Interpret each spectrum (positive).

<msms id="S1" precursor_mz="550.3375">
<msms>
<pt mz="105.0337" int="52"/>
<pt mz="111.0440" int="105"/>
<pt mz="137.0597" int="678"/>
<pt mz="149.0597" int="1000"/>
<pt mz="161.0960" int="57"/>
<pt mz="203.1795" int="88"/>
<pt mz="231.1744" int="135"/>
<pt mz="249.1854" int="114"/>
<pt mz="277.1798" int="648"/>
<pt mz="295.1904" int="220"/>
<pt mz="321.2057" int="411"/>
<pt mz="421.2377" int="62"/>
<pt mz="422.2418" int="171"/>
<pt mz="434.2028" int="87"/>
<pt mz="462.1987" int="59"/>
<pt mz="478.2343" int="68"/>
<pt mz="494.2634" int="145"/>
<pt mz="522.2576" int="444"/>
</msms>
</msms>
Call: Ranked ion formulas (unconfirmed): C30H48NO8+ (73% of fragment height). By mass alone: 137.0597 C8H9O2+, 111.0440 C6H7O2+. It comes off at 7.7 min.

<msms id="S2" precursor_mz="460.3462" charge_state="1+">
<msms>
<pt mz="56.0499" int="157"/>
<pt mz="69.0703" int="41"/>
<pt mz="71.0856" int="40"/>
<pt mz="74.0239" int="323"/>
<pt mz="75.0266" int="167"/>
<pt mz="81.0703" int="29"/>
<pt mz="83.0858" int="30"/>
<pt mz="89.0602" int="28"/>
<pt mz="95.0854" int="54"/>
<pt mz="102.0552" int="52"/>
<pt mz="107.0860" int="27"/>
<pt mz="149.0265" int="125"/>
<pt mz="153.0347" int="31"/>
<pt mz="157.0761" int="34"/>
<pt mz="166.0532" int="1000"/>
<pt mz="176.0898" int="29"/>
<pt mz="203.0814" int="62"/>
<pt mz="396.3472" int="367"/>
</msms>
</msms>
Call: Ranked ion formulas (unconfirmed): C25H50NO4S+ (84% of fragment height). If right, neutral C25H49NO4S, [M+H]+. Assuming C25H50NO4S+: assigned ions: 396.3472 C24H46NO3+, 166.0532 C5H12NO3S+, 149.0265 C5H9O3S+, 102.0552 C4H8NO2+, 95.0854 C7H11+, 75.0266 C3H7S+, 74.0239 C2H4NO2+, 71.0856 C5H11+, 69.0703 C5H9+, 56.0499 C3H6N+. It comes off at 7.7 min.

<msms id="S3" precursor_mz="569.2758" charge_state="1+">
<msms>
<pt mz="59.0495" int="37" label="C3H7O+"/>
<pt mz="87.0441" int="25" label="C4H7O2+"/>
<pt mz="309.0579" int="26"/>
<pt mz="423.2177" int="40" label="C27H27N4O+"/>
<pt mz="437.2317" int="63" label="C27H33O5+"/>
<pt mz="452.2560" int="38"/>
<pt mz="467.2470" int="53"/>
<pt mz="478.2348" int="58" label="C27H32N3O5+"/>
<pt mz="479.2809" int="30" label="C31H35N4O+"/>
<pt mz="495.2740" int="22" label="C31H35N4O2+"/>
<pt mz="497.2902" int="62" label="C31H37N4O2+"/>
<pt mz="511.2322" int="39"/>
<pt mz="523.2708" int="19" label="C32H35N4O3+"/>
<pt mz="525.2875" int="231" label="C32H37N4O3+"/>
<pt mz="540.2716" int="48" label="C32H36N4O4+•"/>
<pt mz="541.2787" int="67"/>
<pt mz="551.2656" int="190" label="C33H35N4O4+"/>
<pt mz="569.2753" int="1000" label="C33H37N4O5+ (precursor)"/>
</msms>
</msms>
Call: Ion C33H37N4O5+, likely [M+H]+ of C33H36N4O5; structure open. Estimated probability 0.80. It comes off at 7.8 min.
Structure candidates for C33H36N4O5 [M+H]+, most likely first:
- 14% C=CC1C2=Cc3[nH]c(c(CCC(=O)O)c3C)C=c3[nH]c(c(C)c3CCC(=O)O)=Cc3[nH]c(c(=CO)c3C)=CC(=C1C)N2
- 10% C=Cc1c2[nH]c(c1C)C=C1NC(=C(C=O)c3[nH]c(c(C)c3C(=O)O)C=c3[nH]c(c(C)c3CC)=C2)C(CCC(=O)O)C1C
- 9% COC(=O)CCC1C2=C3c4[nH]c(c(C)c4C(=O)C3C(=O)O)C=c3[nH]c(c(C)c3C)=Cc3[nH]c(c(C)c3C)C=C(N2)C1C
- 6% C=Cc1c2[nH]c(c1C)C=C1NC(=Cc3[nH]c(c(C)c3C(=O)O)C=c3[nH]c(c(C)c3CC)=C2C=O)C(CCC(=O)O)C1C
- 61% none of these

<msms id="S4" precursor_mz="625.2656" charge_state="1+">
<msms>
<pt mz="155.1431" int="53" label="C10H19O+"/>
<pt mz="435.2543" int="66"/>
<pt mz="437.3428" int="48"/>
<pt mz="477.2626" int="42"/>
<pt mz="479.2449" int="285" label="C30H31N4O2+"/>
<pt mz="493.2220" int="1000"/>
<pt mz="494.2681" int="85" label="C33H36NO3+"/>
<pt mz="503.2447" int="109" label="C32H31N4O2+"/>
<pt mz="504.2505" int="111"/>
<pt mz="521.2560" int="70"/>
<pt mz="523.2355" int="68"/>
<pt mz="538.2576" int="927"/>
<pt mz="539.2616" int="71"/>
<pt mz="553.2775" int="69"/>
<pt mz="565.2434" int="142" label="C33H33N4O5+"/>
<pt mz="566.2499" int="54"/>
<pt mz="581.2741" int="64" label="C34H37N4O5+"/>
<pt mz="625.2653" int="946" label="C35H37N4O7+ (precursor)"/>
</msms>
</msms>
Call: Best ion formula, uncertain: C35H37N4O7+. Estimated probability 0.55. It comes off at 7.8 min.

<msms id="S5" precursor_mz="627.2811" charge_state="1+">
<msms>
<pt mz="270.1364" int="88" label="C16H18N2O2+•"/>
<pt mz="422.2450" int="116"/>
<pt mz="423.2522" int="106" label="C27H35O4+"/>
<pt mz="453.2278" int="345"/>
<pt mz="467.2427" int="443"/>
<pt mz="468.2504" int="169"/>
<pt mz="494.2228" int="99" label="C34H28N3O+"/>
<pt mz="495.2759" int="347" label="C31H35N4O2+"/>
<pt mz="505.2607" int="204" label="C32H33N4O2+"/>
<pt mz="511.2347" int="192" label="C30H31N4O4+"/>
<pt mz="523.2718" int="237"/>
<pt mz="525.2501" int="97" label="C31H33N4O4+"/>
<pt mz="539.2676" int="146" label="C34H37NO5+•"/>
<pt mz="540.2727" int="758"/>
<pt mz="567.2604" int="308" label="C33H35N4O5+"/>
<pt mz="583.2944" int="156"/>
<pt mz="609.2711" int="91" label="C35H37N4O6+"/>
<pt mz="627.2809" int="1000" label="C35H39N4O7+ (precursor)"/>
</msms>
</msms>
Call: Best ion formula, uncertain: C35H39N4O7+. Estimated probability 0.65. It comes off at 7.9 min.
Structure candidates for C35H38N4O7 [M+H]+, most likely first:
- 11% CCC1c2cc3[nH]c4c(c3C)C(=O)C(O)(C(=O)OC)c4c3nc(cc4[nH]c(cc(n2)C1C)c(C(C)=O)c4C)C(C)C3CCC(=O)O
- 89% none of these

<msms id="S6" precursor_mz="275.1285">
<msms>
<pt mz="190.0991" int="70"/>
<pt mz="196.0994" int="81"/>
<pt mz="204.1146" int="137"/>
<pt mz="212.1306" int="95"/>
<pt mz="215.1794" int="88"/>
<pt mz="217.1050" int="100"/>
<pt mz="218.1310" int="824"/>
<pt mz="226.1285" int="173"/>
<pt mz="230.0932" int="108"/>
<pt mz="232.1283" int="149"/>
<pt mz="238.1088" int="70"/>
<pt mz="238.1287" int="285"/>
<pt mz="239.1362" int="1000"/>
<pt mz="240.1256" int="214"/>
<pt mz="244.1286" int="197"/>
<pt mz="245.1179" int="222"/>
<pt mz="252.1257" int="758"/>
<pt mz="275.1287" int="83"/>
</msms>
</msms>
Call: Neutral losses: CH2O to 245.1179. It comes off at 7.9 min.

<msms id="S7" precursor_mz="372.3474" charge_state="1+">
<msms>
<pt mz="70.0654" int="91" label="C4H8N+"/>
<pt mz="88.0758" int="520" label="C4H10NO+"/>
<pt mz="106.0863" int="1000" label="C4H12NO2+"/>
<pt mz="311.2943" int="139" label="C20H39O2+"/>
<pt mz="354.3369" int="28"/>
<pt mz="372.3471" int="116" label="C22H46NO3+ (precursor)"/>
</msms>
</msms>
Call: [M+H]+ of C22H45NO3; probably N,N-bis(2-hydroxyethyl)octadecanamide, CCCCCCCCCCCCCCCCCC(=O)N(CCO)CCO or a near isomer. Likely class: Fatty Acyls. Estimated probability 0.77. It comes off at 7.9 min.
Structure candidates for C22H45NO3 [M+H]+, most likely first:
- 77% N,N-bis(2-hydroxyethyl)octadecanamide, CCCCCCCCCCCCCCCCCC(=O)N(CCO)CCO
- 23% none of these

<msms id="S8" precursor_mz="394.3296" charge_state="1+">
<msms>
<pt mz="67.0545" int="36"/>
<pt mz="69.0702" int="28"/>
<pt mz="81.0700" int="58" label="C6H9+"/>
<pt mz="86.0965" int="968" label="C5H12N+"/>
<pt mz="95.0855" int="58" label="C7H11+"/>
<pt mz="109.1013" int="53" label="C8H13+"/>
<pt mz="132.1019" int="665" label="C6H14NO2+"/>
<pt mz="348.2620" int="27"/>
<pt mz="348.3262" int="67" label="C23H42NO+"/>
<pt mz="394.3295" int="1000" label="C24H44NO3+ (precursor)"/>
</msms>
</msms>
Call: Tentatively the lipid FA 18:2 amide of leucine (C24H43NO3, [M+H]+). Estimated probability 0.64. It comes off at 8.0 min.

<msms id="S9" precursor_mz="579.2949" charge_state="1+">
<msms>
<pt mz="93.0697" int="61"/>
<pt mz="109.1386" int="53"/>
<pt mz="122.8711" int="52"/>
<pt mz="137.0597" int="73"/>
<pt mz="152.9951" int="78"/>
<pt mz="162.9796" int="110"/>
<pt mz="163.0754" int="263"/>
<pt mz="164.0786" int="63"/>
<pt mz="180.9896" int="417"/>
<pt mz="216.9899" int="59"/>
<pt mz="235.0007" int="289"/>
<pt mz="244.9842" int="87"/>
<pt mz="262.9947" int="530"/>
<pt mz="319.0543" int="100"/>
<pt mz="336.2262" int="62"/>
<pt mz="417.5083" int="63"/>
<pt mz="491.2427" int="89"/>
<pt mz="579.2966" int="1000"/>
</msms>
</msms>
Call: By mass alone: 137.0597 C8H9O2+, 93.0697 C7H9+. It comes off at 8.2 min.

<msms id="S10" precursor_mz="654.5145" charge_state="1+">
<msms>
<pt mz="87.0442" int="24"/>
<pt mz="89.0597" int="1000"/>
<pt mz="107.0703" int="28"/>
<pt mz="133.0859" int="734"/>
<pt mz="151.0969" int="22"/>
<pt mz="177.1121" int="168"/>
<pt mz="221.1375" int="24"/>
<pt mz="239.1487" int="36"/>
<pt mz="283.1744" int="37"/>
<pt mz="327.2012" int="301" label="C14H31O8+"/>
</msms>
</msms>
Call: Ion C34H72NO10+, likely [M+NH4]+ of C34H68O10; structure open. Estimated probability 0.81. It comes off at 8.2 min.

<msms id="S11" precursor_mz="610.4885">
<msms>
<pt mz="87.0443" int="20"/>
<pt mz="89.0598" int="1000"/>
<pt mz="133.0859" int="520"/>
<pt mz="177.1120" int="145"/>
<pt mz="195.1221" int="33"/>
<pt mz="239.1492" int="23"/>
<pt mz="283.1751" int="485" label="C12H27O7+"/>
<pt mz="298.2744" int="24"/>
<pt mz="551.2614" int="34"/>
</msms>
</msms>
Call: Best ion formula, uncertain: C32H68NO9+. Estimated probability 0.58. It comes off at 8.2 min.

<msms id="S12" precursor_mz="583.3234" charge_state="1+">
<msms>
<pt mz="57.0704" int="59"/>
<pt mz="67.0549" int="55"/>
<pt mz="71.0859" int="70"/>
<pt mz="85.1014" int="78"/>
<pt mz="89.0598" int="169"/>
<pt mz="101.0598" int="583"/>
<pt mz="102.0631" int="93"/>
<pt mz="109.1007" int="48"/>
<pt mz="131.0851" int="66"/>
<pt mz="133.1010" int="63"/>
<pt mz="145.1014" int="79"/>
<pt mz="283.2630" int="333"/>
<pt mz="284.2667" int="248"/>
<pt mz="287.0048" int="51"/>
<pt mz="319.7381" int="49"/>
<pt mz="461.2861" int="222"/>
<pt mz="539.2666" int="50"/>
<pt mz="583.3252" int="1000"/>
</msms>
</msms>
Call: By mass alone: 145.1014 C11H13+, 133.1010 C10H13+, 131.0851 C10H11+, 109.1007 C8H13+, 101.0598 C5H9O2+, 89.0598 C4H9O2+, 85.1014 C6H13+, 71.0859 C5H11+, 57.0704 C4H9+. Commonly read as 89.0598 (polyethylene glycol unit), though other structures fit. It comes off at 8.2 min.

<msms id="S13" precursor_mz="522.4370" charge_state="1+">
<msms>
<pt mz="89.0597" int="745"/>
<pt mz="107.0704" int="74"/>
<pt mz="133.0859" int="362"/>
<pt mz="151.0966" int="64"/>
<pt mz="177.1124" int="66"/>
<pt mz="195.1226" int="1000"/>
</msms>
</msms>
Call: Ranked ion formulas (unconfirmed): C28H60NO7+ (97% of fragment height). If right, neutral C28H56O7, [M+NH4]+. Assuming C28H60NO7+: peaks explained: 195.1226 C8H19O5+, 151.0966 C6H15O4+, 107.0704 C4H11O3+. It comes off at 8.3 min.

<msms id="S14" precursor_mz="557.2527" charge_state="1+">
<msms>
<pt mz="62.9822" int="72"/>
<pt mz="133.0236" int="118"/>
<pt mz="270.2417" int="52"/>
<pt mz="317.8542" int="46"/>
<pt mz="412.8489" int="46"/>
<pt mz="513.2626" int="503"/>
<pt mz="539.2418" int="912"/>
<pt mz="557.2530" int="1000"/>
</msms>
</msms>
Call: Neutral losses: H2O to 539.2418, CO2 to 513.2626. It comes off at 8.3 min.

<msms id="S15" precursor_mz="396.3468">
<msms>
<pt mz="69.0702" int="34"/>
<pt mz="81.0700" int="22"/>
<pt mz="86.0965" int="1000" label="C5H12N+"/>
<pt mz="95.0853" int="23"/>
<pt mz="132.1018" int="610" label="C6H14NO2+"/>
</msms>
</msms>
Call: Ion C24H46NO3+, likely [M+H]+ of C24H45NO3; structure open. Likely class: Carboxylic acids and derivatives. Estimated probability 0.96. It comes off at 8.4 min.

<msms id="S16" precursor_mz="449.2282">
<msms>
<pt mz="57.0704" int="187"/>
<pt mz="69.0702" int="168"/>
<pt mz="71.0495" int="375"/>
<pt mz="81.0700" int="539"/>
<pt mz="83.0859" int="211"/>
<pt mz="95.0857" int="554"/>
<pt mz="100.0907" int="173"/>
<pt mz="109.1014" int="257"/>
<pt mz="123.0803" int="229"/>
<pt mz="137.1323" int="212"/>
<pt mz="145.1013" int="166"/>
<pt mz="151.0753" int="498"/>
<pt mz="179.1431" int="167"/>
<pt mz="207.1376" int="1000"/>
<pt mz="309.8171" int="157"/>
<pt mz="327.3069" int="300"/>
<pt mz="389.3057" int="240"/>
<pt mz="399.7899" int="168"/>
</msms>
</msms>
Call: Ranked ion formulas (unconfirmed): C23H33N2O7+ (67% of fragment height). By mass alone: 151.0753 C9H11O2+, 145.1013 C11H13+, 137.1323 C10H17+, 123.0803 C8H11O+, 109.1014 C8H13+, 95.0857 C7H11+, 83.0859 C6H11+, 81.0700 C6H9+, 71.0495 C4H7O+, 69.0702 C5H9+. It comes off at 8.5 min.

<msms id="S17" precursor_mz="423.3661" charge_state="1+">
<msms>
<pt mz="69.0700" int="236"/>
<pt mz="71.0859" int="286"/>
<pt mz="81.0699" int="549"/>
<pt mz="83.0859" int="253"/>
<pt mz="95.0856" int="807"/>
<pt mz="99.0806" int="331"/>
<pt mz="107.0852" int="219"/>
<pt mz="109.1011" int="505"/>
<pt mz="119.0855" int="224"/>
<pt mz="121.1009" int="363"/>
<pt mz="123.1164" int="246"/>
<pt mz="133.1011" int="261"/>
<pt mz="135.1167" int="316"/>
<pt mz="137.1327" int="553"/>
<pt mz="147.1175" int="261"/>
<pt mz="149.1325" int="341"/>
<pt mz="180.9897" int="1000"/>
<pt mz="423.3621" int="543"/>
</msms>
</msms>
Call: By mass alone: 149.1325 C11H17+, 137.1327 C10H17+, 135.1167 C10H15+, 133.1011 C10H13+, 123.1164 C9H15+, 121.1009 C9H13+, 119.0855 C9H11+, 109.1011 C8H13+, 107.0852 C8H11+, 99.0806 C6H11O+, 95.0856 C7H11+, 83.0859 C6H11+, 81.0699 C6H9+, 71.0859 C5H11+, 69.0700 C5H9+. It comes off at 8.8 min.

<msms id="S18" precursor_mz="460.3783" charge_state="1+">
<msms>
<pt mz="57.0704" int="25"/>
<pt mz="69.0699" int="33"/>
<pt mz="75.8763" int="28"/>
<pt mz="81.0700" int="41" label="C6H9+"/>
<pt mz="88.8984" int="29"/>
<pt mz="95.0857" int="78" label="C7H11+"/>
<pt mz="106.1429" int="28"/>
<pt mz="111.1169" int="39"/>
<pt mz="120.0807" int="1000" label="C8H10N+"/>
<pt mz="149.0599" int="30"/>
<pt mz="163.8966" int="36"/>
<pt mz="166.0862" int="991" label="C9H12NO2+"/>
<pt mz="178.1438" int="30"/>
</msms>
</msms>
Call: [M+H]+ of C29H49NO3; probably Phe-C20:0, CCCCCCCCCCCCCCCCCCCC(=O)NC(Cc1ccccc1)C(=O)O or a near isomer. Likely class: Carboxylic acids and derivatives. Estimated probability 0.77. It comes off at 8.9 min.
Structure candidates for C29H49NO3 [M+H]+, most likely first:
- 42% Phe-C20:0, CCCCCCCCCCCCCCCCCCCC(=O)NC(Cc1ccccc1)C(=O)O
- 58% none of these

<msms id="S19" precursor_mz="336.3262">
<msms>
<pt mz="53.0164" int="21"/>
<pt mz="55.0546" int="37" label="C4H7+"/>
<pt mz="64.9776" int="58"/>
<pt mz="72.0810" int="263" label="C4H10N+"/>
<pt mz="98.0599" int="269" label="C5H8NO+"/>
<pt mz="103.0416" int="23"/>
<pt mz="169.8104" int="22"/>
<pt mz="336.3260" int="1000" label="C22H42NO+ (precursor)"/>
</msms>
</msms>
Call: Ion C22H42NO+, likely [M+H]+ of C22H41NO; structure open. Likely class: Pyrrolidines. Estimated probability 0.94. It comes off at 9.0 min.

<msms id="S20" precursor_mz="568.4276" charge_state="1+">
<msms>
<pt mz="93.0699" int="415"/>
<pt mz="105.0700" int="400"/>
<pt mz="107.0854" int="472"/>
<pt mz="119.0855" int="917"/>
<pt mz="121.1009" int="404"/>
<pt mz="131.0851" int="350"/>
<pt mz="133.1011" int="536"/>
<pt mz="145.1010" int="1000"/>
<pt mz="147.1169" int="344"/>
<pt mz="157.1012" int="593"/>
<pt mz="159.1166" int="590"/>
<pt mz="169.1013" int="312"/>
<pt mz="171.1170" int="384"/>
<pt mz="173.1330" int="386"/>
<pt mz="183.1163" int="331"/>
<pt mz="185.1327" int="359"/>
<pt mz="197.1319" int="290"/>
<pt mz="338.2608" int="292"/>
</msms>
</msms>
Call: Ranked ion formulas (unconfirmed): C36H59NO2P+ (100% of fragment height). By mass alone: 173.1330 C13H17+, 171.1170 C13H15+, 169.1013 C13H13+, 159.1166 C12H15+, 157.1012 C12H13+, 147.1169 C11H15+, 145.1010 C11H13+, 133.1011 C10H13+, 131.0851 C10H11+, 121.1009 C9H13+, 119.0855 C9H11+, 107.0854 C8H11+, 105.0700 C8H9+, 93.0699 C7H9+. It comes off at 9.0 min.

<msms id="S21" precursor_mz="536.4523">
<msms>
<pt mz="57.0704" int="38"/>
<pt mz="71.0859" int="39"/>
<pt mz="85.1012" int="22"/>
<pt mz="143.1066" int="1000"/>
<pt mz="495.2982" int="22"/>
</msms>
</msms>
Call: Ranked ion formulas (unconfirmed): C29H62NO7+ (74% of fragment height). By mass alone: 143.1066 C8H15O2+. It comes off at 9.1 min.

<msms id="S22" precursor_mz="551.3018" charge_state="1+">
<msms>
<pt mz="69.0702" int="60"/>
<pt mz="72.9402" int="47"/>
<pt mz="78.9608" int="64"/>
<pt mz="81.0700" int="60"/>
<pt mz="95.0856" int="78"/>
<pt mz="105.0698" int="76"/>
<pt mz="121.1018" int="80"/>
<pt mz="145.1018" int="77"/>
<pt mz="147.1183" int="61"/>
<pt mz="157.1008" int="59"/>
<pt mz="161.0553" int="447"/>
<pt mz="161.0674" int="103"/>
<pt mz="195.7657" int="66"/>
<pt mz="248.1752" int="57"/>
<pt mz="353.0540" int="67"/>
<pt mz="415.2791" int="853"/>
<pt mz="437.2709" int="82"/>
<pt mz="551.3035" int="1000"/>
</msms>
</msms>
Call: By mass alone: 157.1008 C12H13+, 105.0698 C8H9+, 95.0856 C7H11+, 81.0700 C6H9+, 69.0702 C5H9+. It comes off at 9.1 min.

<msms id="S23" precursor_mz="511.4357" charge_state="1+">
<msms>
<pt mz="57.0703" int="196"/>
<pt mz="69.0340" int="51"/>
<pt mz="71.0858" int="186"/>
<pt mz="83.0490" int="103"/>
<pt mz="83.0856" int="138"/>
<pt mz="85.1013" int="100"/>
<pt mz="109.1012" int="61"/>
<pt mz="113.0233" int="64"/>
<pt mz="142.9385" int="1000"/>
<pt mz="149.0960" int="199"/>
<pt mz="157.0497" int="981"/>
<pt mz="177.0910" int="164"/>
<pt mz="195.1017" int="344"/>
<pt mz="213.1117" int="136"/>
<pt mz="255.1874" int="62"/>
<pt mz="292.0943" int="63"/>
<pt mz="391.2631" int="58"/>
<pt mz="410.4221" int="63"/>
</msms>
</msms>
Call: By mass alone: 157.0497 C7H9O4+, 149.0960 C10H13O+, 113.0233 C5H5O3+, 109.1012 C8H13+, 85.1013 C6H13+, 83.0856 C6H11+, 83.0490 C5H7O+, 71.0858 C5H11+, 57.0703 C4H9+. It comes off at 9.5 min.

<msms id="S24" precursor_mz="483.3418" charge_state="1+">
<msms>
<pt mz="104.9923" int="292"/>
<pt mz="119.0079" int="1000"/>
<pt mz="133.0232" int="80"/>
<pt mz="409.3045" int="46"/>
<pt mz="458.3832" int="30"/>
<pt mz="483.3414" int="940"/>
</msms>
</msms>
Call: Ranked ion formulas (unconfirmed): C28H52O2PS+ (92% of fragment height). It comes off at 9.8 min.

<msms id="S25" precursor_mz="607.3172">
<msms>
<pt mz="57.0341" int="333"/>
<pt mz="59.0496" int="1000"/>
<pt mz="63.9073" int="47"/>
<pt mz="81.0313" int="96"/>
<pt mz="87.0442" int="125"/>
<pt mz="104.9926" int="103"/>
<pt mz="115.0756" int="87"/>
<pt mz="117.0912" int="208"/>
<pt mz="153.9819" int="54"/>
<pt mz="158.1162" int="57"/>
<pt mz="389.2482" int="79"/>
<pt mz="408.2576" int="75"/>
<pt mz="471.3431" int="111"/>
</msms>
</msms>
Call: By mass alone: 117.0912 C6H13O2+, 115.0756 C6H11O2+, 87.0442 C4H7O2+, 59.0496 C3H7O+. It comes off at 10.1 min.

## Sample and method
Source given for the study: environmental samples
MS platform: Q Exactive
This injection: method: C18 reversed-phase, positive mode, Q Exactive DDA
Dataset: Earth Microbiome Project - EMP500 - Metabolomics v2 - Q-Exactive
